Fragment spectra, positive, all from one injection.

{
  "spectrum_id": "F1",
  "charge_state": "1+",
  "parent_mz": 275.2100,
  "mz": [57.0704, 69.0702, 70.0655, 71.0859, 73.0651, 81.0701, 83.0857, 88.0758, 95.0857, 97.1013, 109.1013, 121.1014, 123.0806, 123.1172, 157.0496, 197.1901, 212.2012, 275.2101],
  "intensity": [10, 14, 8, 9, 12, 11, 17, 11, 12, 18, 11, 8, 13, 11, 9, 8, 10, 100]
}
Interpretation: Small ions: 109.1013 C8H13+, 97.1013 C7H13+, 95.0857 C7H11+, 88.0758 C4H10NO+, 83.0857 C6H11+, 81.0701 C6H9+, 71.0859 C5H11+, 70.0655 C4H8N+, 69.0702 C5H9+, 57.0704 C4H9+. Formula: undetermined. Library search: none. Eluted at 4.9 min.

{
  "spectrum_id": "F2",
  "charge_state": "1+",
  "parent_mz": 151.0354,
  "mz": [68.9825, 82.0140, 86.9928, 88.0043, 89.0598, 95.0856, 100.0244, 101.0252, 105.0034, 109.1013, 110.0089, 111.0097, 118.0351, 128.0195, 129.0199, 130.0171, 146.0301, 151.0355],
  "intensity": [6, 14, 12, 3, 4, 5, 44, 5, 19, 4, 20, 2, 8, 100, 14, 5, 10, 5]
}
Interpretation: Likely magnesium adduct ion: MgC5H7N2O2+. Eluted at 4.9 min.

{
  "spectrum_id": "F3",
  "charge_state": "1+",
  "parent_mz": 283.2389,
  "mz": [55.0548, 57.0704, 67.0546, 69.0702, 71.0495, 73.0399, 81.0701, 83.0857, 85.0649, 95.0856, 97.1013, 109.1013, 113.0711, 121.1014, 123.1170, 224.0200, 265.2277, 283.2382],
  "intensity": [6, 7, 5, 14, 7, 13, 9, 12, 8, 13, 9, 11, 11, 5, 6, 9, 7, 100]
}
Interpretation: Neutral losses: H2O to 265.2277. Tentative formulas, best first: C16H31N2O2+ (91% of fragment height). If C16H31N2O2+: fragments: 265.2277 C16H29N2O+, 113.0711 C5H9N2O+, 109.1013 C8H13+, 97.1013 C7H13+, 95.0856 C7H11+, 85.0649 C5H9O+, 83.0857 C6H11+, 81.0701 C6H9+, 73.0399 C2H5N2O+, 71.0495 C4H7O+, 69.0702 C5H9+, 67.0546 C5H7+, 57.0704 C4H9+, 55.0548 C4H7+. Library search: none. Eluted at 4.9 min.

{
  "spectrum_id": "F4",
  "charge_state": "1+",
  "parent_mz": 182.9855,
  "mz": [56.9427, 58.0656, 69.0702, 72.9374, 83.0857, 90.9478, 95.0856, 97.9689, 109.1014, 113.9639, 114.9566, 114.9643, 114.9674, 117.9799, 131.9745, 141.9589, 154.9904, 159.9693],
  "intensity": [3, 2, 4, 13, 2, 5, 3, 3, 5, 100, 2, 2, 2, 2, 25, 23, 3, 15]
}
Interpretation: Likely inorganic or metal-containing ion. Eluted at 5.0 min.

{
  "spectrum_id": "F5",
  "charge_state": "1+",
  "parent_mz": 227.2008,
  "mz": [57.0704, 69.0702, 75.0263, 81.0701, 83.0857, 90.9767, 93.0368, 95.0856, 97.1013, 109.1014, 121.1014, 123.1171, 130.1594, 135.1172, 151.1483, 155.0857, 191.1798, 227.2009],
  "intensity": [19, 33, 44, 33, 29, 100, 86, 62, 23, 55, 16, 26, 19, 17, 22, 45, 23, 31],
  "ann": ["C4H9+", "C5H9+", "", "C6H9+", "C6H11+", "", "", "C7H11+", "C7H13+", "C8H13+", "", "", "", "", "C11H19+", "", "C14H23+", "C14H27O2+ (precursor)"]
}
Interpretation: C14H27O2+; most likely C14H26O2 as [M+H]+. No structure assigned. Eluted at 5.0 min.

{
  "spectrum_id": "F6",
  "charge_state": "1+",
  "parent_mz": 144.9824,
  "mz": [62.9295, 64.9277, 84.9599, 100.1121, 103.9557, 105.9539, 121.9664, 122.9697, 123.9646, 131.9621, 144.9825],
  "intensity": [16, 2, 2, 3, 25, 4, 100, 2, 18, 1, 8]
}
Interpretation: Likely inorganic or metal-containing ion. Eluted at 5.0 min.

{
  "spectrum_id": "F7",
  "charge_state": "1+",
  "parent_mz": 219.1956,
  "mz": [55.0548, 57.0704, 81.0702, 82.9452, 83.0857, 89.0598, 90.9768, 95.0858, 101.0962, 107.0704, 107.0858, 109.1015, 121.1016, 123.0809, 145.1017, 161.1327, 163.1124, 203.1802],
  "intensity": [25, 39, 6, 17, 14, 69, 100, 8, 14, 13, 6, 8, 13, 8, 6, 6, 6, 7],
  "ann": ["C4H7+", "C4H9+", "C6H9+", "", "C6H11+", "", "", "C7H11+", "C6H13O+", "C4H11O3+", "C8H11+", "C8H13+", "", "", "", "", "", ""]
}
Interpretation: The ion is C12H27O3+. Likely class: Organooxygen compounds. Eluted at 5.0 min.

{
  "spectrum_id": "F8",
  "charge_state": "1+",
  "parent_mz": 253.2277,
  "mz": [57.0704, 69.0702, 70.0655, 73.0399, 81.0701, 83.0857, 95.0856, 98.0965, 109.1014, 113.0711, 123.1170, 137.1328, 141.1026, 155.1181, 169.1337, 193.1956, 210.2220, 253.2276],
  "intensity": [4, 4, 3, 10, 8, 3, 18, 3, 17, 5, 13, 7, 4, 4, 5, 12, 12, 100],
  "ann": ["C4H9+", "C5H9+", "C4H8N+", "C2H5N2O+", "C6H9+", "C6H11+", "C7H11+", "C6H12N+", "C8H13+", "C5H9N2O+", "", "C10H17+", "C7H13N2O+", "C8H15N2O+", "C9H17N2O+", "C14H25+", "C14H28N+", "C15H29N2O+ (precursor)"]
}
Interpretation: Ion formula probably C15H29N2O+. Eluted at 5.0 min.

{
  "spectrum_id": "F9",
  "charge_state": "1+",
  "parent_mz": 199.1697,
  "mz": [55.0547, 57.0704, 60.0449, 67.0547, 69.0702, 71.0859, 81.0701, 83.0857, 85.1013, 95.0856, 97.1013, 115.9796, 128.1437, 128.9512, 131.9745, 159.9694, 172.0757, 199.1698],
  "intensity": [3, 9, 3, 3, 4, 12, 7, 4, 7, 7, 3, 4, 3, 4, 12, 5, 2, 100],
  "ann": ["C4H7+", "C4H9+", "", "C5H7+", "C5H9+", "C5H11+", "C6H9+", "C6H11+", "C6H13+", "C7H11+", "C7H13+", "", "", "", "", "", "", "C12H23O2+ (precursor)"]
}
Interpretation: C12H23O2+; most likely C12H22O2 as [M+H]+. No structure assigned. Eluted at 5.0 min.

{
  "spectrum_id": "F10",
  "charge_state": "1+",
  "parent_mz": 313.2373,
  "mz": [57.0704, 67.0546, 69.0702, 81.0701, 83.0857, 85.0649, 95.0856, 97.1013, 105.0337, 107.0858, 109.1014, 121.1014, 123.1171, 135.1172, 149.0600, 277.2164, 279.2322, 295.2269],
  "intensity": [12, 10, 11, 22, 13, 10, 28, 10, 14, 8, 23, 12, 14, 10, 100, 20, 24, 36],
  "ann": ["C4H9+", "C5H7+", "C5H9+", "C6H9+", "C6H11+", "C5H9O+", "C7H11+", "C7H13+", "C7H5O+", "C8H11+", "C8H13+", "", "", "C10H15+", "C9H9O2+", "C18H29O2+", "", "C18H31O3+"]
}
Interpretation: Probably FA 18:2;O2, C18H32O4, as [M+H]+. Eluted at 5.1 min.

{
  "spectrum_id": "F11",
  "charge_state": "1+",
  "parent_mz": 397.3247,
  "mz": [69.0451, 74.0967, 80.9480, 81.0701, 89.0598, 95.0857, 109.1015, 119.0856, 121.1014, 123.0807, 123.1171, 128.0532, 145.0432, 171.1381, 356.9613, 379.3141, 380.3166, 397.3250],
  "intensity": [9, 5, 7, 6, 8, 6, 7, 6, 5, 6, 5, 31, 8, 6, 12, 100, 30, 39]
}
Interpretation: Neutral losses: H2O to 379.3141. Small ions: 119.0856 C9H11+, 109.1015 C8H13+, 95.0857 C7H11+, 89.0598 C4H9O2+, 81.0701 C6H9+, 74.0967 C4H12N+, 69.0451 C3H5N2+. Tentative formulas, best first: C23H45N2OS+ (67% of fragment height). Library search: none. Eluted at 5.1 min.

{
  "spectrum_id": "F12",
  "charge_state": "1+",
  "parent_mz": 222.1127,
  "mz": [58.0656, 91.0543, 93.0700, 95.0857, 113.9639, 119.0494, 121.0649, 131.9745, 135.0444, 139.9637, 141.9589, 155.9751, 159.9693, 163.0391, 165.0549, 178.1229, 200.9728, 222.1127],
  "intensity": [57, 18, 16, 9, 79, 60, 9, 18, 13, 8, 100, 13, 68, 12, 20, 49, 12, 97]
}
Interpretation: Ion formula probably C12H16NO3+. Eluted at 5.1 min.

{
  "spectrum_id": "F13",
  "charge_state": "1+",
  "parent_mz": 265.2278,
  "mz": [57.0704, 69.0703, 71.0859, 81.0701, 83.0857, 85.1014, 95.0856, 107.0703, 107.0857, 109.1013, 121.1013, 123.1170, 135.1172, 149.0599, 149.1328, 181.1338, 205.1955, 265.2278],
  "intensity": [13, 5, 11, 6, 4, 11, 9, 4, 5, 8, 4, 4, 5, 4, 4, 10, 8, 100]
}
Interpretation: Small ions: 149.1328 C11H17+, 135.1172 C10H15+, 109.1013 C8H13+, 107.0857 C8H11+, 95.0856 C7H11+, 85.1014 C6H13+, 83.0857 C6H11+, 81.0701 C6H9+, 71.0859 C5H11+, 69.0703 C5H9+, 57.0704 C4H9+. Tentative formulas, best first: C16H29N2O+ (92% of fragment height). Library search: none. Eluted at 5.1 min.

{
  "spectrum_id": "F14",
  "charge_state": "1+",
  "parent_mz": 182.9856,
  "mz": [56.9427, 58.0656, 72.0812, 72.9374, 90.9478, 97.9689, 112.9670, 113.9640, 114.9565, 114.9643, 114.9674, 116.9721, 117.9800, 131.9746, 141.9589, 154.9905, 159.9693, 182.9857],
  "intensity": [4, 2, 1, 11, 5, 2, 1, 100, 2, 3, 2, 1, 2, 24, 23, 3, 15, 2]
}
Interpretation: Likely inorganic or metal-containing ion. Eluted at 5.2 min.

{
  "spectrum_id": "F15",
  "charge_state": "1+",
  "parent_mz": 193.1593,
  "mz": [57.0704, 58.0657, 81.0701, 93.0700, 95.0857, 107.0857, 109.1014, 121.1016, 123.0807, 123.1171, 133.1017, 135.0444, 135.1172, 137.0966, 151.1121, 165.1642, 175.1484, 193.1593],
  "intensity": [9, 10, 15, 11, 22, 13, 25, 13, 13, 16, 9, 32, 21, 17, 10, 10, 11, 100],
  "ann": ["C4H9+", "", "C6H9+", "C7H9+", "C7H11+", "C8H11+", "C8H13+", "", "C8H11O+", "", "C10H13+", "", "C10H15+", "C9H13O+", "C10H15O+", "C12H21+", "C13H19+", "C13H21O+ (precursor)"]
}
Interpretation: Ion formula probably C13H21O+. Eluted at 5.2 min.

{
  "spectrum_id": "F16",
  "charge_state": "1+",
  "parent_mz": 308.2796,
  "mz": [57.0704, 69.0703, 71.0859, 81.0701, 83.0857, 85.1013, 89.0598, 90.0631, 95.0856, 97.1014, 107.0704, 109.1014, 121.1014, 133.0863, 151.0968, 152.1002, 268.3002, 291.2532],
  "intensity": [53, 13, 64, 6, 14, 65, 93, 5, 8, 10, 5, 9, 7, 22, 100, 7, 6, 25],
  "ann": ["C4H9+", "C5H9+", "C5H11+", "C6H9+", "C6H11+", "C6H13+", "", "", "C7H11+", "C7H13+", "C4H11O3+", "C8H13+", "", "", "C6H15O4+", "", "", "C16H35O4+"]
}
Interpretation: Tentatively 2-[2-(2-decoxyethoxy)ethoxy]ethanol, CCCCCCCCCCOCCOCCOCCO or a related isomer (C16H34O4, [M+NH4]+). Likely class: Organooxygen compounds. Eluted at 5.2 min.
Chance of each structure for C16H34O4 [M+NH4]+: 2-[2-(2-decoxyethoxy)ethoxy]ethanol, CCCCCCCCCCOCCOCCOCCO (32%) | 2-[2-[2-(7-methylnonoxy)ethoxy]ethoxy]ethanol, CCC(C)CCCCCCOCCOCCOCCO (6%) | 2-[2-[2-(8-methylnonoxy)ethoxy]ethoxy]ethanol, CC(C)CCCCCCCOCCOCCOCCO (5%) | 2-[2-[2-(3-methylnonoxy)ethoxy]ethoxy]ethanol, CCCCCCC(C)CCOCCOCCOCCO (4%) | 2-[2-[2-(2-methylnonoxy)ethoxy]ethoxy]ethanol, CCCCCCCC(C)COCCOCCOCCO (3%) | none of these (50%)

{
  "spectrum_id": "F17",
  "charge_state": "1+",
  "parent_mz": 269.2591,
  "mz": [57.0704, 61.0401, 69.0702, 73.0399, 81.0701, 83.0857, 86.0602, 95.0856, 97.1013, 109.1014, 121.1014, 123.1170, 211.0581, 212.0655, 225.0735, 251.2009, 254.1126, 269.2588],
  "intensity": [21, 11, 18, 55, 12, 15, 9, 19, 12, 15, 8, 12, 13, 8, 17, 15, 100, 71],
  "ann": ["C4H9+", "", "C5H9+", "C2H5N2O+", "C6H9+", "C6H11+", "C4H8NO+", "C7H11+", "C7H13+", "C8H13+", "", "", "", "", "", "", "", "C16H33N2O+ (precursor)"]
}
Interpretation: C16H33N2O+; most likely C16H32N2O as [M+H]+. No structure assigned. A better scan would help confirm this. Eluted at 5.2 min.

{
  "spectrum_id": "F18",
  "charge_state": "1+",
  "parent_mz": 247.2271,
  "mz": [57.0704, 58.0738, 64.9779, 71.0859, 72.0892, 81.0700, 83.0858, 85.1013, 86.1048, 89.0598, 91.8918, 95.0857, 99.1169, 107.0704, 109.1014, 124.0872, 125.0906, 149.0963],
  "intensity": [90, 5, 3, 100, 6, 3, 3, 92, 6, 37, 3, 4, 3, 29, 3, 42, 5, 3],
  "ann": ["C4H9+", "", "", "C5H11+", "", "", "", "C6H13+", "", "", "", "C7H11+", "", "C4H11O3+", "", "", "", ""]
}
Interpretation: Tentatively 2-(2-decoxyethoxy)ethanol, CCCCCCCCCCOCCOCCO or a related isomer (C14H30O3, [M+H]+). Likely class: Organooxygen compounds. Eluted at 5.2 min.
Chance of each structure for C14H30O3 [M+H]+: 2-(2-decoxyethoxy)ethanol, CCCCCCCCCCOCCOCCO (55%) | 2-[2-(8-methylnonoxy)ethoxy]ethanol, CC(C)CCCCCCCOCCOCCO (7%) | 2-[2-(7-methylnonoxy)ethoxy]ethanol, CCC(C)CCCCCCOCCOCCO (6%) | none of these (32%)

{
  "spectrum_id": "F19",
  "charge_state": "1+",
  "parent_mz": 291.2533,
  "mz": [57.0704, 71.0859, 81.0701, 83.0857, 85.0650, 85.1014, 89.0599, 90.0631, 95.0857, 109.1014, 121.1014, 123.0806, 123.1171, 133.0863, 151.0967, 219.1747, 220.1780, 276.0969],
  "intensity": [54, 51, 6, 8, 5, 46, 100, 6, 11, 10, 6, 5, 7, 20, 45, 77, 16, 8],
  "ann": ["C4H9+", "C5H11+", "C6H9+", "C6H11+", "C5H9O+", "C6H13+", "", "", "C7H11+", "C8H13+", "", "C8H11O+", "", "", "C6H15O4+", "", "", ""]
}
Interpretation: Tentatively 2-[2-(2-decoxyethoxy)ethoxy]ethanol, CCCCCCCCCCOCCOCCOCCO or a related isomer (C16H34O4, [M+H]+). Likely class: Organooxygen compounds. Eluted at 5.2 min.
Chance of each structure for C16H34O4 [M+H]+: 2-[2-(2-decoxyethoxy)ethoxy]ethanol, CCCCCCCCCCOCCOCCOCCO (63%) | 2-[2-(2-decan-2-yloxyethoxy)ethoxy]ethanol, CCCCCCCCC(C)OCCOCCOCCO (5%) | 2-[2-[2-(7-methylnonoxy)ethoxy]ethoxy]ethanol, CCC(C)CCCCCCOCCOCCOCCO (3%) | none of these (29%)

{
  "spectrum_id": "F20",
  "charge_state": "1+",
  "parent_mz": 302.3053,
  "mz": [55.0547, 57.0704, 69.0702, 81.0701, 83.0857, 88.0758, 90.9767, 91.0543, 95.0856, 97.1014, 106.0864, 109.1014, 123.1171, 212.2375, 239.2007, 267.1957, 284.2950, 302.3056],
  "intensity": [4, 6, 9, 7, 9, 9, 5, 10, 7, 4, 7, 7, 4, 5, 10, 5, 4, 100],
  "ann": ["C4H7+", "C4H9+", "C5H9+", "C6H9+", "C6H11+", "", "", "", "C7H11+", "C7H13+", "", "C8H13+", "", "C14H30N+", "", "", "C18H38NO+", "C18H40NO2+ (precursor)"]
}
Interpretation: The ion is C18H40NO2+. Eluted at 5.2 min.

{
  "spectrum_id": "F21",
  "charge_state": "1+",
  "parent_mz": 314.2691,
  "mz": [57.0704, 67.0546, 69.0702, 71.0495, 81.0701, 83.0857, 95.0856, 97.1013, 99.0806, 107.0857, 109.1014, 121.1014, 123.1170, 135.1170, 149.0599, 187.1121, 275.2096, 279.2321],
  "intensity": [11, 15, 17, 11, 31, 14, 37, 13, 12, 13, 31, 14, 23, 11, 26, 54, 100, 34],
  "ann": ["C4H9+", "C5H7+", "C5H9+", "C4H7O+", "C6H9+", "C6H11+", "C7H11+", "C7H13+", "C6H11O+", "C8H11+", "C8H13+", "", "", "C10H15+", "", "", "", "C18H31O2+"]
}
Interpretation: C18H36NO3+; most likely C18H32O3 as [M+NH4]+. No structure assigned. Eluted at 5.2 min.

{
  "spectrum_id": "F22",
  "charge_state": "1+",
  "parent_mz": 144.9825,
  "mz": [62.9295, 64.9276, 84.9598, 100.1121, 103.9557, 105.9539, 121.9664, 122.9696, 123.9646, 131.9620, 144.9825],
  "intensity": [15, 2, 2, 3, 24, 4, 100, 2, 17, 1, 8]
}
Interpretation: Likely inorganic or metal-containing ion. Eluted at 5.3 min.

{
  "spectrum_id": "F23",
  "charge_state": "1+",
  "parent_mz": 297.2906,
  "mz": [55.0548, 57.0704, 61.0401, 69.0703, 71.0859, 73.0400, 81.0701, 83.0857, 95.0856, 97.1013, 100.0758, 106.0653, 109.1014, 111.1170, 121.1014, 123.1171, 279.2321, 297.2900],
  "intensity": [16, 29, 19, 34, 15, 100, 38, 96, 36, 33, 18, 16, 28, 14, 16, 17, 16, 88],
  "ann": ["C4H7+", "C4H9+", "", "C5H9+", "C5H11+", "C2H5N2O+", "C6H9+", "C6H11+", "C7H11+", "C7H13+", "C5H10NO+", "C7H8N+", "C8H13+", "C8H15+", "", "", "", "C18H37N2O+ (precursor)"]
}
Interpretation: Tentatively [(Z)-heptadec-8-enyl]urea, CCCCCCCCC=CCCCCCCCNC(N)=O or a related isomer (C18H36N2O, [M+H]+). Eluted at 5.3 min.
Chance of each structure for C18H36N2O [M+H]+: [(Z)-heptadec-8-enyl]urea, CCCCCCCCC=CCCCCCCCNC(N)=O (54%) | none of these (46%)

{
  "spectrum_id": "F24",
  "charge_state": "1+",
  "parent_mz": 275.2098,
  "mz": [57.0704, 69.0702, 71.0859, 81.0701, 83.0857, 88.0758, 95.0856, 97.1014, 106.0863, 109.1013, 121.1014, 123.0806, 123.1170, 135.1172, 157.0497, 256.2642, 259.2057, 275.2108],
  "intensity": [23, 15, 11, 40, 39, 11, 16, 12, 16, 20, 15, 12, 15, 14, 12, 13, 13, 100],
  "ann": ["C4H9+", "C5H9+", "C5H11+", "C6H9+", "C6H11+", "C4H10NO+", "C7H11+", "C7H13+", "", "C8H13+", "", "C8H11O+", "", "C10H15+", "", "", "", "C15H28N2NaO+ (precursor)"]
}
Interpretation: Ion formula probably C15H28N2NaO+. Another ion of the same compound would help confirm this. Eluted at 5.3 min.

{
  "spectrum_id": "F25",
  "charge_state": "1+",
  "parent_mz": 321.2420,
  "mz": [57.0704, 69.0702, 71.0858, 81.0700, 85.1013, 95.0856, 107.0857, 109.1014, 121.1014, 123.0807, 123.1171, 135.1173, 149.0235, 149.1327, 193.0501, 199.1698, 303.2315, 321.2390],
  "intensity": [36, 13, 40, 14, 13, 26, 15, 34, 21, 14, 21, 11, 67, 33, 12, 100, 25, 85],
  "ann": ["C4H9+", "C5H9+", "C5H11+", "C6H9+", "C6H13+", "C7H11+", "C8H11+", "C8H13+", "", "C8H11O+", "", "C10H15+", "", "C11H17+", "", "C12H23O2+", "C18H32NaO2+", "C18H34NaO3+ (precursor)"]
}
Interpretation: Ion formula probably C18H34NaO3+. A better scan would help confirm this. Eluted at 5.3 min.

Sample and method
MS platform: Q Exactive
Run type: blank
Dataset: U19 T1000 Serum Untargeted Metabolomics
Repository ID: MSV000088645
